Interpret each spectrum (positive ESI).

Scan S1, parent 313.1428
(105.0309;11)
(149.0574;100) <C9H9O2+>
(150.0734;8)
(158.0736;11)
(204.0265;9)
(225.1035;8)
(236.0872;15)
(237.0865;22)
(238.0936;10)
(247.0666;9)
(249.0936;12)
(251.1107;9)
(273.1137;8) <C16H17O4+ loss of C3H4>
(277.1206;32) <C19H17O2+ loss of 2 H2O>
(278.1210;9)
(280.0442;8)
(295.1352;15)
(313.1401;13) <C19H21O4+ (precursor)>
Tentative composition C19H21O4+. Elutes at 160 s.

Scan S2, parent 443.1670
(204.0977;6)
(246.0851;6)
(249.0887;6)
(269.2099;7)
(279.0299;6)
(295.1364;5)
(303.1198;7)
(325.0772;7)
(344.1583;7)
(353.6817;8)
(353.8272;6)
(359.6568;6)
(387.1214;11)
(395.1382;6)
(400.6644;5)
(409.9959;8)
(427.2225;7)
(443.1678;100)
Tentative composition C22H28NaO8+. Elutes at 160 s.

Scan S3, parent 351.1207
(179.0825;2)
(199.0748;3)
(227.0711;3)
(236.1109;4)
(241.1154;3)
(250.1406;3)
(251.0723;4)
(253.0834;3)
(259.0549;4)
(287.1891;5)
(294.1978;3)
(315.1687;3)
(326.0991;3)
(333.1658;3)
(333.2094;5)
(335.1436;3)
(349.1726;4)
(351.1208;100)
Composition C19H20NaO5+; not identified further. Another ion of the same compound would help confirm this. Elutes at 170 s.

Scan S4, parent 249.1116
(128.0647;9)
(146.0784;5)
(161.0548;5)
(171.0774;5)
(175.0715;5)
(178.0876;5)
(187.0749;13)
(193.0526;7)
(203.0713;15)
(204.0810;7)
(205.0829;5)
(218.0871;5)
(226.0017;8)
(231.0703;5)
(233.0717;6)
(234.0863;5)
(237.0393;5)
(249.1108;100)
Tentative composition C14H17O4+. Elutes at 159 s.

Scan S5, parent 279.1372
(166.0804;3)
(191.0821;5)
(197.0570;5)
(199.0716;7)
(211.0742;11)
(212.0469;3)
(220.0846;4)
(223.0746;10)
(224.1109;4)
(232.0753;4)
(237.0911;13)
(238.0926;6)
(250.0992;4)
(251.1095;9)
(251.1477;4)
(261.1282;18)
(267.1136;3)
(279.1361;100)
Composition C19H19O2+; not identified further. Elutes at 171 s.

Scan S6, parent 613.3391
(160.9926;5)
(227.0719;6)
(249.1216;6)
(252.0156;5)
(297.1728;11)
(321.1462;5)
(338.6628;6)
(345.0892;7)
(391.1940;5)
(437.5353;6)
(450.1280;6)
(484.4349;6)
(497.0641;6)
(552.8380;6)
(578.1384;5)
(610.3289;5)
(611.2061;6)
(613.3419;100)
Tentative composition C26H54NaO14+. Another ion of the same compound would help confirm this. Elutes at 160 s.

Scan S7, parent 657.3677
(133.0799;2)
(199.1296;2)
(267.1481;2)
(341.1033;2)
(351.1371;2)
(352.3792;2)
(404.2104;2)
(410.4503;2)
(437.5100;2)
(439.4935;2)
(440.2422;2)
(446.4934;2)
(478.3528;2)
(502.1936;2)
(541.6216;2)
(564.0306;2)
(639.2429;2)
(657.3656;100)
Tentative composition C28H58NaO15+. Another ion of the same compound would help confirm this. Elutes at 161 s.

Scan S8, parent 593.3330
(240.9121;1)
(277.1002;1) <C22H13+>
(285.1648;1) <C22H21+>
(286.1647;1) <C14H24NO5+>
(327.1692;1) <C19H23N2O3+>
(343.1660;7)
(344.1730;23) <C22H22N3O+>
(345.1782;14)
(346.1791;4)
(365.1375;1) <C22H21O5+>
(468.2487;11)
(469.2541;9) <C28H37O6+>
(470.2658;18)
(471.2672;3)
(472.3082;1)
(590.3042;1)
(591.3130;12)
(593.3332;100) <C33H45N4O6+ (precursor)>
C33H45N4O6+; most likely C33H44N4O6 as [M+H]+. No structure assigned. Likely class: Tetrapyrroles and derivatives. Elutes at 183 s.
Possible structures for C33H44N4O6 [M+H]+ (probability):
  0.12 CCC1=C(C)C(=O)NC1CC1=NC(=Cc2[nH]c(CC3NC(=O)C(CC)C3C)c(C)c2CCC(=O)O)C(CCC(=O)O)=C1C (in silico)
  0.04 CCC=C(C)C(Cc1[nH]c(C=C2N=C(CC3NC(=O)C(C)=C3CC)C(C)=C2CCC(=O)O)c(CCC(=O)O)c1C)NC=O
  0.84 none of these

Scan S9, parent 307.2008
(122.0932;9)
(126.0879;4)
(164.1049;12) <C10H14NO+>
(182.1151;100) <C10H16NO2+>
(183.1192;16)
(244.0780;5)
(247.1792;25) <C15H23N2O+ loss of C2H4O2>
(248.1270;3)
(265.1364;6)
(273.1883;4)
(287.2113;3)
(289.1889;4)
(291.2017;4)
(305.0965;3)
(307.2000;68) <C17H27N2O3+ (precursor)>
C17H27N2O3+; most likely C17H26N2O3 as [M+H]+. No structure assigned. Elutes at 193 s.

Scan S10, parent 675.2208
(207.0773;4)
(337.0898;21)
(338.0969;4)
(346.0959;55)
(347.0984;8)
(349.1052;100)
(350.1080;20)
(351.1162;13)
(355.1027;4) <C16H19O9+>
(365.0623;4)
(365.1319;9)
(509.1522;37)
(509.6560;28)
(510.1623;9)
(510.6606;4)
Tentative composition C38H36NaO10+. Elutes at 166 s.

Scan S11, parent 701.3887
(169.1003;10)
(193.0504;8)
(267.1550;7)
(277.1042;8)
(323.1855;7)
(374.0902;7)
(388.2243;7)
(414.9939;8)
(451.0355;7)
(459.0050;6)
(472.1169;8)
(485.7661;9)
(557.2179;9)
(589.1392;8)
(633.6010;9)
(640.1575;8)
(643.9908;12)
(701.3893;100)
Tentative composition C30H62NaO16+. Another ion of the same compound would help confirm this. Elutes at 164 s.

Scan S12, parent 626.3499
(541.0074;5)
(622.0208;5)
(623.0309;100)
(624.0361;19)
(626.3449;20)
Tentative composition C32H52NO11+. This scan alone may not settle the call. Much of the strong signal is not assigned to this ion. Elutes at 181 s.

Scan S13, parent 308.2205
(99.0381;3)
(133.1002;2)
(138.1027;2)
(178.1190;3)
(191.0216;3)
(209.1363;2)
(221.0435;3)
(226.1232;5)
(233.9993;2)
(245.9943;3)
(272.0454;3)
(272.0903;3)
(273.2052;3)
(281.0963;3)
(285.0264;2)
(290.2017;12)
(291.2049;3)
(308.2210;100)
Tentative composition C18H30NO3+. This scan alone may not settle the call. Elutes at 188 s.

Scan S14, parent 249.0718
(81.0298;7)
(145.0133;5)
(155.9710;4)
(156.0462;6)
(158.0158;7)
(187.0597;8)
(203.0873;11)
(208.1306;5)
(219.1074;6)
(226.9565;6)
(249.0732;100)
Tentative composition C11H14NaO5+. Another ion of the same compound would help confirm this. Elutes at 152 s.

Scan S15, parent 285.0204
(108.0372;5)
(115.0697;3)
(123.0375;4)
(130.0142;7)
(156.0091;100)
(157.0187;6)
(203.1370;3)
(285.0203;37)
Tentatively Sulfaclozine, Nc1ccc(S(=O)(=O)Nc2cncc(Cl)n2)cc1 (C10H9ClN4O2S, [M+H]+). Likely class: Benzene and substituted derivatives. Elutes at 158 s.
Possible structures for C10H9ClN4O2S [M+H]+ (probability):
  0.56 Sulfaclozine, Nc1ccc(S(=O)(=O)Nc2cncc(Cl)n2)cc1
  0.37 Sulfachloropyridazine, Nc1ccc(S(=O)(=O)Nc2ccc(Cl)nn2)cc1
  0.07 none of these

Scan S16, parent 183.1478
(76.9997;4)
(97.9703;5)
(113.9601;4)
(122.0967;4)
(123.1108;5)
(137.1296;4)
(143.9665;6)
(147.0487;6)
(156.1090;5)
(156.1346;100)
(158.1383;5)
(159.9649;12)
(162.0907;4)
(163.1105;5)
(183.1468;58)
Composition C10H19N2O+; not identified further. This scan alone may not settle the call. Much of the strong signal is not assigned to this ion. Elutes at 178 s.

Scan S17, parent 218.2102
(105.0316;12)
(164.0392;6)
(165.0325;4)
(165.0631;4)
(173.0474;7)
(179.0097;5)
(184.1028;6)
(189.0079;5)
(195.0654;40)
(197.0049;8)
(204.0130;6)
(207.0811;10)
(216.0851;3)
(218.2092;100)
Tentative composition C12H28NO2+. This scan alone may not settle the call. Elutes at 172 s.

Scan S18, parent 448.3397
(105.0316;6) <C7H5O+>
(105.0645;7)
(184.9825;7)
(193.1186;8)
(229.1528;7)
(234.0943;6)
(257.0761;11)
(273.2256;9)
(277.0596;7)
(277.0843;6)
(298.1467;6)
(354.1401;7)
(373.1473;8)
(374.9758;7)
(428.9982;8)
(430.3336;100) <C27H44NO3+ loss of H2O>
(431.3324;14)
(446.6683;7)
Composition C27H46NO4+; not identified further. This scan alone may not settle the call. Elutes at 186 s.

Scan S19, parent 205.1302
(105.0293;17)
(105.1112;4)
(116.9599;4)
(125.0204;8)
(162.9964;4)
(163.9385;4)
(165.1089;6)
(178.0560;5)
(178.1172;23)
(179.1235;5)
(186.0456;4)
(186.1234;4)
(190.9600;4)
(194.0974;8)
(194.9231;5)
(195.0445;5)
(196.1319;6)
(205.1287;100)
Composition C10H18N2NaO+; not identified further. This scan alone may not settle the call. Elutes at 179 s.

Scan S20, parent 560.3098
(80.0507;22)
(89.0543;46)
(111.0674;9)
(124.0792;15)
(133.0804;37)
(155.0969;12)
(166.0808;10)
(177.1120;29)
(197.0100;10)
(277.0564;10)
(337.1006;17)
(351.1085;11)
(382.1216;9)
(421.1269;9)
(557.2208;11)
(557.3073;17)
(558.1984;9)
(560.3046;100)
Tentative composition C27H46NO11+. This scan alone may not settle the call. Elutes at 178 s.

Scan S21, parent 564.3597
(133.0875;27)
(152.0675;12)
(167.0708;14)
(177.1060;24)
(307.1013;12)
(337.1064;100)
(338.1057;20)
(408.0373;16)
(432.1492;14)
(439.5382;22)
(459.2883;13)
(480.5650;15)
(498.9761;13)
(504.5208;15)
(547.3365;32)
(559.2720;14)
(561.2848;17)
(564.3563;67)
Composition C24H54NO13+; not identified further. This scan alone may not settle the call. Much of the strong signal is not assigned to this ion. Elutes at 156 s.

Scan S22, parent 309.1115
(202.0777;7)
(210.0612;7)
(211.0738;62) <C14H11O2+ loss of C5H6O2>
(212.0772;19)
(217.1024;14) <C17H13+ loss of C2H4O4>
(225.0884;22) <C15H13O2+ loss of C4H4O2>
(237.0880;16) <C16H13O2+ loss of C3H4O2>
(249.0879;11) <C17H13O2+ loss of C2H4O2>
(255.0934;7)
(262.1844;8)
(263.1049;32) <C18H15O2+ loss of CH2O2>
(264.0981;7)
(264.1165;9)
(273.0793;7)
(275.0914;7)
(291.1021;100) <C19H15O3+ loss of H2O>
(292.1074;21)
(309.1095;38) <C19H17O4+ (precursor)>
C19H17O4+; most likely C19H16O4 as [M+H]+. No structure assigned. Elutes at 166 s.

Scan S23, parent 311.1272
(149.0561;7)
(165.0651;7)
(183.0773;7)
(211.0729;100) <C14H11O2+>
(212.0853;17)
(213.0817;9)
(223.0712;6)
(225.0950;10)
(226.0905;11)
(245.0933;7) <C18H13O+ loss of CH6O3>
(253.0855;45) <C16H13O3+ loss of C3H6O>
(263.1088;6)
(269.1148;27) <C17H17O3+ loss of C2H2O>
(270.1218;6)
(273.0858;7)
(275.1027;12) <C19H15O2+ loss of 2 H2O>
(293.1136;13) <C19H17O3+ loss of H2O>
(311.1245;42) <C19H19O4+ (precursor)>
Tentative composition C19H19O4+. Elutes at 170 s.

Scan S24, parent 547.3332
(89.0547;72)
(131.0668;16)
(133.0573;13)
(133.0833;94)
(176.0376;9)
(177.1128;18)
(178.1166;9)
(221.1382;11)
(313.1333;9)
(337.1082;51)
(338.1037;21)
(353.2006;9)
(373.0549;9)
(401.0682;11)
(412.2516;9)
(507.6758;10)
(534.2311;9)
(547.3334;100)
Composition C24H51O13+; not identified further. This scan alone may not settle the call. Much of the strong signal is not assigned to this ion. Elutes at 155 s.

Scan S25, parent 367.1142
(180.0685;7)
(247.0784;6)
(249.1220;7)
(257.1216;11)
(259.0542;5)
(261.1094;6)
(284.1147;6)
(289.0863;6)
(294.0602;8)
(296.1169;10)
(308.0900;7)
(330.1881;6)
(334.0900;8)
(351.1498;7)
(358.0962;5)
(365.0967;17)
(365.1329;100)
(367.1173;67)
Composition C19H20NaO6+; not identified further. Another ion of the same compound would help confirm this. Elutes at 154 s.

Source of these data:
Organism: Homo sapiens
Acquired on: maXis
Run details: material: feces; clinical group: healthy
Title: DrugMetabolism
Tags: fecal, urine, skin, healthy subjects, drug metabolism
